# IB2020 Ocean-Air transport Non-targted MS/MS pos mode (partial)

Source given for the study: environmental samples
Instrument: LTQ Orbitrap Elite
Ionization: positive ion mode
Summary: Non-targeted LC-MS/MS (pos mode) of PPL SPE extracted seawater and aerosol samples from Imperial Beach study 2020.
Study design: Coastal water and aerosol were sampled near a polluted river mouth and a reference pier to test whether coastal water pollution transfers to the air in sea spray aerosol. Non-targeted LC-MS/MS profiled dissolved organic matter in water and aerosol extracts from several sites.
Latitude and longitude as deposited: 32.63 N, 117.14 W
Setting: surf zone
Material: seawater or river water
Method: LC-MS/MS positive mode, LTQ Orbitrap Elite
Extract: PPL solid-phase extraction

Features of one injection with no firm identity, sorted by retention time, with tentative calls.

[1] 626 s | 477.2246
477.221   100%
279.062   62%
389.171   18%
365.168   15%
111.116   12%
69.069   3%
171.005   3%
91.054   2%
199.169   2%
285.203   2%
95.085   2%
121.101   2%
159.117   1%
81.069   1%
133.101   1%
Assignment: [M+Na]+ of C27H34O6; a weak lead is CC(C)C(=O)OCC(C)(C)C(OC(=O)c1ccccc1C(=O)OCc1ccccc1)C(C)C or something close to it.
Peak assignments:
- 69.069: C5H9+
- 111.116: C8H15+
- 279.062: C15H12NaO4+
- 389.171: C23H26NaO4+ loss of C4H8O2
- 477.221: C27H34NaO6+ precursor
Structure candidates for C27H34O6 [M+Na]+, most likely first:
- CC(C)C(=O)OCC(C)(C)C(OC(=O)c1ccccc1C(=O)OCc1ccccc1)C(C)C: 0.52
- CCCC(=O)OCC(C)(C)C(OC(=O)c1ccccc1C(=O)OCc1ccccc1)C(C)C: 0.08
- CC(C)C(=O)OC(C(C)C)C(C)(C)COC(=O)c1ccccc1C(=O)OCc1ccccc1 (in silico): 0.03
- other: 0.37

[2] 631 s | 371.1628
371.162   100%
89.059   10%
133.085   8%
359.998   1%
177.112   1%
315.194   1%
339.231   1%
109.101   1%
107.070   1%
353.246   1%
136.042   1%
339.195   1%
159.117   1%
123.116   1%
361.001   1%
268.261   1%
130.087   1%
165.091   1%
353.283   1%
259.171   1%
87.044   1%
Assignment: Low-mass fragments fit 159.117 C12H15+, 133.085 C6H13O3+, 123.116 C9H15+, 109.101 C8H13+, 107.070 C4H11O3+, 89.059 C4H9O2+, 87.044 C4H7O2+.

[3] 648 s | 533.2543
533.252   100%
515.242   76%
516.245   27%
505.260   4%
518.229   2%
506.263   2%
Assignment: Tentative composition C33H33N4O3+.
Peak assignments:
- 505.260: C32H33N4O2+ loss of CO
- 515.242: C33H31N4O2+ loss of H2O
- 533.252: C33H33N4O3+ precursor

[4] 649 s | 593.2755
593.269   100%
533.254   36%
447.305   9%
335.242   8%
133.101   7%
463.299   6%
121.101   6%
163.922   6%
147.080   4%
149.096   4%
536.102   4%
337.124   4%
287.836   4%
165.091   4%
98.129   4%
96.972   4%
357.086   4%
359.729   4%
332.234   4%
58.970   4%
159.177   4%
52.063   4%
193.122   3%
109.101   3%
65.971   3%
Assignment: Mass differences fit C2H4O2 to 533.254. Low-mass fragments fit 165.091 C10H13O2+, 149.096 C10H13O+, 133.101 C10H13+, 121.101 C9H13+, 109.101 C8H13+.

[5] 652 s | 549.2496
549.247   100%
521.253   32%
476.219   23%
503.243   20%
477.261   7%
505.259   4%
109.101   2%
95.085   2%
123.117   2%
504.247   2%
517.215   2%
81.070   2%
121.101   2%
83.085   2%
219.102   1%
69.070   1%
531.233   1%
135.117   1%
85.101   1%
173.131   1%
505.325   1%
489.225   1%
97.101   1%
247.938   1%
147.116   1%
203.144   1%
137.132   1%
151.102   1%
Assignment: Tentative composition C33H33N4O4+.
Peak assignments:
- 69.070: C5H9+
- 81.070: C6H9+
- 83.085: C6H11+
- 85.101: C6H13+
- 95.085: C7H11+
- 109.101: C8H13+
- 121.101: C9H13+
- 123.117: C9H15+
- 135.117: C10H15+
- 503.243: C32H31N4O2+ loss of CH2O2
- 505.259: C32H33N4O2+ loss of CO2
- 521.253: C32H33N4O3+ loss of CO
- 549.247: C33H33N4O4+ precursor
Structure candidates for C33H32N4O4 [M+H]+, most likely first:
- C=CC1=C(C)c2cc3[nH]c(c4c5[nH]c(cc6nc(cc1n2)C(C)=C6CC)c(C)c5C(=O)OC4=O)C(CCC=O)C3C (in silico): 0.08
- C=Cc1c(C)c2cc3[nH]c(cc4nc(cc5nc(cc1[nH]2)C(C)=C5CCC(=O)O)C(CC(=O)O)=C4C)c(C)c3C=C: 0.06
- other: 0.86

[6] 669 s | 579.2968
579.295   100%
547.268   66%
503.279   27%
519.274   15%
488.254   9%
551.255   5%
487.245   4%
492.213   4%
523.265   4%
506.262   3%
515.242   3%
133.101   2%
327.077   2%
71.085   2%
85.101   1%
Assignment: Tentative composition C35H39N4O4+. Class: Tetrapyrroles and derivatives.
Peak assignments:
- 488.254: C32H32N4O+•
- 503.279: C33H35N4O+ loss of C2H4O3
- 515.242: C33H31N4O2+ loss of C2H8O2
- 519.274: C33H35N4O2+ loss of C2H4O2
- 547.268: C34H35N4O3+ loss of CH4O
- 579.295: C35H39N4O4+ precursor
Structure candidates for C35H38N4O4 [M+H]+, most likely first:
- C=Cc1c2[nH]c(c1C)C=C1NC(=C3c4[nH]c(c(C)c4C(=O)C3C(=O)OC)C=c3[nH]c(c(C)c3CC)=C2)C(CCC=O)C1C: 0.18
- C=Cc1c2[nH]c(c1C)C=C1NC(=C3c4[nH]c(c(C)c4C(=O)C3C(=O)OC)C=c3[nH]c(c(C=O)c3CC)=C2)C(CCC)C1C: 0.13
- C=Cc1c(C)c2cc3nc(cc4nc(cc5[nH]c(cc1[nH]2)c(C)c5CC)C(C)=C4CCC(=O)OC)C(CCC(=O)O)=C3C: 0.05
- CCc1c(C)c2cc3[nH]c(cc4nc(c5c6nc(cc1[nH]2)C(C)=C6CC5)C(CCC(=O)OC)C4C)c(C)c3C=CC(=O)O: 0.03
- other: 0.61

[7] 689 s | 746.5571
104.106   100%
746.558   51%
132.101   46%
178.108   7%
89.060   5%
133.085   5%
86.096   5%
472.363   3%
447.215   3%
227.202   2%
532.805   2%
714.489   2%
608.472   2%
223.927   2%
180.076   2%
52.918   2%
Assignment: Low-mass fragments fit 133.085 C6H13O3+, 132.101 C6H14NO2+, 104.106 C5H14NO+, 89.060 C4H9O2+. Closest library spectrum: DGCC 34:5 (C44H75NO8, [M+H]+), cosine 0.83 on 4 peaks; too weak to name it.

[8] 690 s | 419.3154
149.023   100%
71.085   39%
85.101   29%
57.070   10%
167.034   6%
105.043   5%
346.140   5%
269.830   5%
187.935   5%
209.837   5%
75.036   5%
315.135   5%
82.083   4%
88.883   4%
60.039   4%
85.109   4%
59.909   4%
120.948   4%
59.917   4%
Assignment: Ion C26H43O4+, likely [M+H]+ of C26H42O4; structure open. This scan alone may not settle the call.
Peak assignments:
- 57.070: C4H9+
- 71.085: C5H11+
- 85.101: C6H13+
- 149.023: C8H5O3+
- 167.034: C8H7O4+
Structure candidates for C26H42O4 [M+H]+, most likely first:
- Maxacalcitol, C=C1C(=CC=C2CCCC3(C)C2CCC3C(C)OCCC(C)(C)O)CC(O)CC1O: 0.30
- Diisononyl phthalate, CC(C)CCCCCCOC(=O)c1ccccc1C(=O)OCCCCCCC(C)C: 0.16
- Bis(3,5,5-trimethylhexyl) phthalate, CC(CCOC(=O)c1ccccc1C(=O)OCCC(C)CC(C)(C)C)CC(C)(C)C: 0.05
- Dinonyl phthalate, CCCCCCCCCOC(=O)c1ccccc1C(=O)OCCCCCCCCC: 0.05
- 2-O-pentadecyl 1-O-propyl benzene-1,2-dicarboxylate, CCCCCCCCCCCCCCCOC(=O)c1ccccc1C(=O)OCCC: 0.05
- other: 0.39

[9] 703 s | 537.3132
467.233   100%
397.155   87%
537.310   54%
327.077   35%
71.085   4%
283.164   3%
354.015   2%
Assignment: Ion C33H46O4P+, likely [M+H]+ of C33H45O4P; structure open.
Peak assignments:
- 71.085: C5H11+
- 327.077: C18H16O4P+
- 397.155: C23H26O4P+
- 467.233: C28H36O4P+ loss of C5H10
- 537.310: C33H46O4P+ precursor
Structure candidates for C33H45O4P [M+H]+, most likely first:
- tris[4-(2-methylbutan-2-yl)phenyl] phosphate, CCC(C)(C)c1ccc(OP(=O)(Oc2ccc(C(C)(C)CC)cc2)Oc2ccc(C(C)(C)CC)cc2)cc1: 0.49
- tris[2-(2-methylbutan-2-yl)phenyl] phosphate, CCC(C)(C)c1ccccc1OP(=O)(Oc1ccccc1C(C)(C)CC)Oc1ccccc1C(C)(C)CC: 0.05
- other: 0.46

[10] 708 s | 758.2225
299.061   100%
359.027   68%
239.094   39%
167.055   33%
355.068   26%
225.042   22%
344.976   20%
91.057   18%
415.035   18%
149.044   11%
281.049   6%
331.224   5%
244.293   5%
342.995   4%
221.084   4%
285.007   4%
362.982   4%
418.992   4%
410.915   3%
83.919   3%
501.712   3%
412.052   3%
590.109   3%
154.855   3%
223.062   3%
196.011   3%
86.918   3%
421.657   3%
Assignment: Likely siloxane background ion.

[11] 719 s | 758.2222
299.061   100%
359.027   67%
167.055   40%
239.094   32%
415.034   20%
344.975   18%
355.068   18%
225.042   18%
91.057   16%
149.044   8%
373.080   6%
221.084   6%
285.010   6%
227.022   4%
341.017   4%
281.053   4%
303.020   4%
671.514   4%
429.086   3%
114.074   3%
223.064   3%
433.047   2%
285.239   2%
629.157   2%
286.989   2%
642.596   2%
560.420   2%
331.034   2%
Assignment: Likely siloxane background ion.

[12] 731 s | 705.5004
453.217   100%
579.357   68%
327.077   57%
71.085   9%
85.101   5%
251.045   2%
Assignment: Tentative composition C45H70O4P+.
Peak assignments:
- 71.085: C5H11+
- 85.101: C6H13+
- 327.077: C18H16O4P+
- 453.217: C27H34O4P+
- 579.357: C36H52O4P+
Structure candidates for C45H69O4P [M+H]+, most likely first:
- tris(2-nonylphenyl) phosphate, CCCCCCCCCc1ccccc1OP(=O)(Oc1ccccc1CCCCCCCCC)Oc1ccccc1CCCCCCCCC: 0.09
- tris[2-(7-methyloctyl)phenyl] phosphate, CC(C)CCCCCCc1ccccc1OP(=O)(Oc1ccccc1CCCCCCC(C)C)Oc1ccccc1CCCCCCC(C)C: 0.07
- tris(4-nonylphenyl) phosphate, CCCCCCCCCc1ccc(OP(=O)(Oc2ccc(CCCCCCCCC)cc2)Oc2ccc(CCCCCCCCC)cc2)cc1: 0.07
- CCCCCCC(C)(C)c1ccc(OP(=O)(Oc2ccc(C(C)(C)CCCCCC)cc2)Oc2ccc(C(C)(C)CCCCCC)cc2)cc1 (in silico): 0.04
- other: 0.73

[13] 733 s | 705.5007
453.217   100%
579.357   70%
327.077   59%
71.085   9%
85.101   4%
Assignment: Tentative composition C45H70O4P+.
Peak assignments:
- 71.085: C5H11+
- 85.101: C6H13+
- 327.077: C18H16O4P+
- 453.217: C27H34O4P+
- 579.357: C36H52O4P+
Structure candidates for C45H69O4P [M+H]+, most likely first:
- tris(2-nonylphenyl) phosphate, CCCCCCCCCc1ccccc1OP(=O)(Oc1ccccc1CCCCCCCCC)Oc1ccccc1CCCCCCCCC: 0.09
- tris[2-(7-methyloctyl)phenyl] phosphate, CC(C)CCCCCCc1ccccc1OP(=O)(Oc1ccccc1CCCCCCC(C)C)Oc1ccccc1CCCCCCC(C)C: 0.07
- tris(4-nonylphenyl) phosphate, CCCCCCCCCc1ccc(OP(=O)(Oc2ccc(CCCCCCCCC)cc2)Oc2ccc(CCCCCCCCC)cc2)cc1: 0.07
- CCCCCCC(C)(C)c1ccc(OP(=O)(Oc2ccc(C(C)(C)CCCCCC)cc2)Oc2ccc(C(C)(C)CCCCCC)cc2)cc1 (in silico): 0.04
- other: 0.73

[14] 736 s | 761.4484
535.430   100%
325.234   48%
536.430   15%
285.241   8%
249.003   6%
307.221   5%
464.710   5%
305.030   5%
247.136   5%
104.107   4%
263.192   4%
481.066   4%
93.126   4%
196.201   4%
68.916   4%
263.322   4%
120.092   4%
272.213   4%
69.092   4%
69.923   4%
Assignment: Tentatively the lipid SQDG 28:0 (C37H70O12S, [M+Na]+).
Peak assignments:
- 247.136: C12H23O3S+
- 249.003: C6H10NaO7S+
- 285.241: C17H33O3+
- 305.030: C9H14NaO8S+
- 325.234: C17H34NaO4+

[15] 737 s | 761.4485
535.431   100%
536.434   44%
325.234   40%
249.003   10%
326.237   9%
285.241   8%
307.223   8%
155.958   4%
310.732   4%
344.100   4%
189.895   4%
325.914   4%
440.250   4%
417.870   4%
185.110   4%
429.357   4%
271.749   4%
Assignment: Tentatively the lipid SQDG 28:0 (C37H70O12S, [M+Na]+).
Peak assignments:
- 285.241: C17H33O3+
- 307.223: C17H32NaO3+
- 325.234: C17H34NaO4+
- 535.431: C31H60NaO5+

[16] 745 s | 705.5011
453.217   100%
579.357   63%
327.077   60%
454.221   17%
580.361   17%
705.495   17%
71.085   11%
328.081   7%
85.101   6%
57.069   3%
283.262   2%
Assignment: Ion C45H70O4P+, likely [M+H]+ of C45H69O4P; structure open.
Peak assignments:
- 71.085: C5H11+
- 85.101: C6H13+
- 327.077: C18H16O4P+
- 453.217: C27H34O4P+
- 579.357: C36H52O4P+
- 705.495: C45H70O4P+ precursor
Structure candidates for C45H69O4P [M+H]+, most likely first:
- tris(4-nonylphenyl) phosphate, CCCCCCCCCc1ccc(OP(=O)(Oc2ccc(CCCCCCCCC)cc2)Oc2ccc(CCCCCCCCC)cc2)cc1: 0.09
- tris(2-nonylphenyl) phosphate, CCCCCCCCCc1ccccc1OP(=O)(Oc1ccccc1CCCCCCCCC)Oc1ccccc1CCCCCCCCC: 0.08
- tris[2-(7-methyloctyl)phenyl] phosphate, CC(C)CCCCCCc1ccccc1OP(=O)(Oc1ccccc1CCCCCCC(C)C)Oc1ccccc1CCCCCCC(C)C: 0.04
- other: 0.79

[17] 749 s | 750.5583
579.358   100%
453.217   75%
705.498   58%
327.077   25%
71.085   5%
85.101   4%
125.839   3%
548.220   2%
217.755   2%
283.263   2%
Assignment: Mass differences fit C2H7N to 705.498. Low-mass fragments fit 71.085 C5H11+. Formula candidates: C47H77NO4P+, score 0.26.

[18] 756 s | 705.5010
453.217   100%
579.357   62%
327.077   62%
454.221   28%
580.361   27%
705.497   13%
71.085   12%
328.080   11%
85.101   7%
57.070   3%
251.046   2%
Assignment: Ion C45H70O4P+, likely [M+H]+ of C45H69O4P; structure open.
Peak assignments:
- 71.085: C5H11+
- 85.101: C6H13+
- 327.077: C18H16O4P+
- 453.217: C27H34O4P+
- 579.357: C36H52O4P+
- 705.497: C45H70O4P+ precursor
Structure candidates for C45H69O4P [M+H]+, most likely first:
- tris(4-nonylphenyl) phosphate, CCCCCCCCCc1ccc(OP(=O)(Oc2ccc(CCCCCCCCC)cc2)Oc2ccc(CCCCCCCCC)cc2)cc1: 0.09
- tris(2-nonylphenyl) phosphate, CCCCCCCCCc1ccccc1OP(=O)(Oc1ccccc1CCCCCCCCC)Oc1ccccc1CCCCCCCCC: 0.08
- tris[2-(7-methyloctyl)phenyl] phosphate, CC(C)CCCCCCc1ccccc1OP(=O)(Oc1ccccc1CCCCCCC(C)C)Oc1ccccc1CCCCCCC(C)C: 0.04
- other: 0.79

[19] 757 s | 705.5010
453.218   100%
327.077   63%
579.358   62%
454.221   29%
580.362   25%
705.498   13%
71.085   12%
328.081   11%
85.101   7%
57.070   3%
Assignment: Ion C45H70O4P+, likely [M+H]+ of C45H69O4P; structure open. Class: Organic phosphoric acids and derivatives.
Peak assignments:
- 71.085: C5H11+
- 85.101: C6H13+
- 327.077: C18H16O4P+
- 453.218: C27H34O4P+
- 579.358: C36H52O4P+
- 705.498: C45H70O4P+ precursor
Structure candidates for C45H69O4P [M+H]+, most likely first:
- tris(4-nonylphenyl) phosphate, CCCCCCCCCc1ccc(OP(=O)(Oc2ccc(CCCCCCCCC)cc2)Oc2ccc(CCCCCCCCC)cc2)cc1: 0.09
- tris(2-nonylphenyl) phosphate, CCCCCCCCCc1ccccc1OP(=O)(Oc1ccccc1CCCCCCCCC)Oc1ccccc1CCCCCCCCC: 0.08
- tris[2-(7-methyloctyl)phenyl] phosphate, CC(C)CCCCCCc1ccccc1OP(=O)(Oc1ccccc1CCCCCCC(C)C)Oc1ccccc1CCCCCCC(C)C: 0.04
- other: 0.79
